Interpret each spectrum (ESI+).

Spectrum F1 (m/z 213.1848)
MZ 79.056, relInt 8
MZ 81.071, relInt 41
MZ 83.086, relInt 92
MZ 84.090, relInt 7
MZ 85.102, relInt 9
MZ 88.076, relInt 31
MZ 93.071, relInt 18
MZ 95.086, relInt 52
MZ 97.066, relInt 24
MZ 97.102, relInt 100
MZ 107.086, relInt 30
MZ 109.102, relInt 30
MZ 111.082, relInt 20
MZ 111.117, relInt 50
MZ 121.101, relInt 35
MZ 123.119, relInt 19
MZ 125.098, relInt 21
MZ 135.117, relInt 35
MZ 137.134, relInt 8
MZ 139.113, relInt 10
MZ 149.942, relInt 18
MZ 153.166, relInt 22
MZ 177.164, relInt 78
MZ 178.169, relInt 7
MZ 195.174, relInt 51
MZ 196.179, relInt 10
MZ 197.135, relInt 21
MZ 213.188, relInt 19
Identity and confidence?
[M+H]+ of C13H24O2; a weak lead is delta-Tridecalactone, CCCCCCCCC1CCCC(=O)O1 or something close to it. Likely class: Lactones. (p = 0.59). It comes off at 5.3 min.
Fragment ions: 81.071 = C6H9+; 83.086 = C6H11+; 85.102 = C6H13+; 93.071 = C7H9+; 95.086 = C7H11+; 97.066 = C6H9O+; 97.102 = C7H13+; 107.086 = C8H11+; 109.102 = C8H13+; 111.117 = C8H15+; 135.117 = C10H15+ loss of C3H10O2; 137.134 = C10H17+ loss of C3H8O2; 139.113 = C9H15O+ loss of C4H10O; 177.164 = C13H21+ loss of 2 H2O; 195.174 = C13H23O+ loss of H2O; 213.188 = C13H25O2+ precursor

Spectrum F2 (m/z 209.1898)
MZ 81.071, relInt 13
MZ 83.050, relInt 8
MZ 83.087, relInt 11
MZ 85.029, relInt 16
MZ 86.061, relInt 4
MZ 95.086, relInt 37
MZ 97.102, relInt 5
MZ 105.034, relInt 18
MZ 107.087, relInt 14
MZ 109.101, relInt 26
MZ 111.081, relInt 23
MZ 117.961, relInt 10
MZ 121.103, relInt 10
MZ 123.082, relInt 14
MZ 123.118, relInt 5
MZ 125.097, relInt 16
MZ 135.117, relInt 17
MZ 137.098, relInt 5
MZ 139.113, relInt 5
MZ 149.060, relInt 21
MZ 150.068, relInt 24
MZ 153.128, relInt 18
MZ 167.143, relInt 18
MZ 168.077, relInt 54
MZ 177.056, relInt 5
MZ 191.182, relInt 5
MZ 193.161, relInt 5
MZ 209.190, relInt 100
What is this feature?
The ion is C14H25O+. (p = 0.99). It comes off at 5.3 min.
Fragment ions: 81.071 = C6H9+; 83.050 = C5H7O+; 95.086 = C7H11+; 97.102 = C7H13+; 109.101 = C8H13+; 111.081 = C7H11O+ loss of C7H14; 123.082 = C8H11O+ loss of C6H14; 123.118 = C9H15+ loss of C5H10O; 125.097 = C8H13O+ loss of C6H12; 135.117 = C10H15+ loss of C4H10O; 139.113 = C9H15O+ loss of C5H10; 153.128 = C10H17O+ loss of C4H8; 167.143 = C11H19O+ loss of C3H6; 209.190 = C14H25O+ precursor

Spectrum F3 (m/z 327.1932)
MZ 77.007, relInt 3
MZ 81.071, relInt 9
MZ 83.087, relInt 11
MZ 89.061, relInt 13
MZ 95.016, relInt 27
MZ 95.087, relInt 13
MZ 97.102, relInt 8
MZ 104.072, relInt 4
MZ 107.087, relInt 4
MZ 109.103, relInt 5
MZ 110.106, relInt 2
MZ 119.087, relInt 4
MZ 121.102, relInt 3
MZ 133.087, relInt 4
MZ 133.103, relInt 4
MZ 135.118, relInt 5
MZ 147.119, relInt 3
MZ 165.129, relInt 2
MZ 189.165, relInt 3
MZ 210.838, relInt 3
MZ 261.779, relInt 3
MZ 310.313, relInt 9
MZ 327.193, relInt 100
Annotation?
The ion is C19H28NaO3+. Another ion of the same compound would help confirm this. It comes off at 5.3 min.

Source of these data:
Listed for the study as a whole: Homo sapiens, environmental samples
Acquired on: Orbitrap (Q-Exactive)
Study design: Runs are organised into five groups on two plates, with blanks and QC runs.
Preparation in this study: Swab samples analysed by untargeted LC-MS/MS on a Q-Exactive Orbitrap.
Run details: material: swab
Accession: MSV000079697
